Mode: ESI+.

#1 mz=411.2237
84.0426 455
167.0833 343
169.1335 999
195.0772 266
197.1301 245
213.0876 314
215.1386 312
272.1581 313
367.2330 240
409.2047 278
Likely formula C19H30N4O6 ([M+H]+, ion C19H31N4O6+). A better scan would help confirm this. Estimated probability 0.74. Eluted at 163 s.
Annotated peaks: 169.1335 = C9H17N2O+ | 195.0772 = C9H11N2O3+ | 213.0876 = C9H13N2O4+ loss of C10H18N2O2 | 215.1386 = C10H19N2O3+ loss of C9H12N2O3 | 272.1581 = C12H22N3O4+ loss of C7H9NO2 | 367.2330 = C18H31N4O4+ loss of CO2

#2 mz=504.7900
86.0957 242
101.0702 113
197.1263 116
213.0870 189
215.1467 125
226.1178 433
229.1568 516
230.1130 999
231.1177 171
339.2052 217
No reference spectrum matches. Formula: undetermined. By mass alone: 101.0702 C4H9N2O+, 86.0957 C5H12N+. Eluted at 160 s.

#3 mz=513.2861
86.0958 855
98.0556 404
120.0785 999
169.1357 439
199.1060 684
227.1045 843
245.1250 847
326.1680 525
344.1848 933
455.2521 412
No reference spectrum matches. Formula: undetermined. By mass alone: 86.0958 C5H12N+. Often a marker: 86.0958 (leucine or isoleucine immonium); isomers are possible. Eluted at 166 s.

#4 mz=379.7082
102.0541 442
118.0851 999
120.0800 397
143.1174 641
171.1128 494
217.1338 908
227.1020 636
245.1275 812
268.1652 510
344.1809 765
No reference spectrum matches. Formula: undetermined. By mass alone: 120.0800 C8H10N+, 118.0851 C5H12NO2+, 102.0541 C4H8NO2+. Often a marker: 120.0800 (phenylalanine immonium); isomers are possible. Eluted at 160 s.

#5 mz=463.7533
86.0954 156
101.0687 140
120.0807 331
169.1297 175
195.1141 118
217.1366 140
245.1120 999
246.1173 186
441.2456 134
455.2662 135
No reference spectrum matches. Formula: undetermined. By mass alone: 120.0807 C8H10N+, 86.0954 C5H12N+. Often a marker: 120.0807 (phenylalanine immonium), 86.0954 (leucine or isoleucine immonium); isomers are possible. Eluted at 162 s.

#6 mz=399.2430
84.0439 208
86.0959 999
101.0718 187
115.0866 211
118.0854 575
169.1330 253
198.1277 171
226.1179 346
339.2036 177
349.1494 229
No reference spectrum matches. Formula: undetermined. By mass alone: 118.0854 C5H12NO2+, 115.0866 C5H11N2O+, 101.0718 C4H9N2O+, 86.0959 C5H12N+, 84.0439 C4H6NO+. Often a marker: 86.0959 (leucine or isoleucine immonium), 84.0439 (glutamate or glutamine fragment); isomers are possible. Eluted at 162 s.

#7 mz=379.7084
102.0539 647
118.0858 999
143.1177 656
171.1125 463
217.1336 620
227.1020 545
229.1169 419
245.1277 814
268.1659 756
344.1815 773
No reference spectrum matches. Formula: undetermined. By mass alone: 118.0858 C5H12NO2+, 102.0539 C4H8NO2+. Eluted at 161 s.

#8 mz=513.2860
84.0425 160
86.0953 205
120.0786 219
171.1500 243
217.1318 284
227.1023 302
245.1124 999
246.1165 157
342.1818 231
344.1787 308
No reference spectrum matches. Formula: undetermined. By mass alone: 171.1500 C9H19N2O+, 86.0953 C5H12N+. Often a marker: 86.0953 (leucine or isoleucine immonium); isomers are possible. Eluted at 165 s.

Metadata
Study organism: Homo sapiens
MS platform: maXis
Setting: aerobic
Strain: Escherichia coli MS 16-3
Material: culture supernatant
Extract: SPE, 100% methanol elution
Method: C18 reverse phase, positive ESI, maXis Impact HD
Medium: brain heart infusion broth
Data set: HMP cultures full set
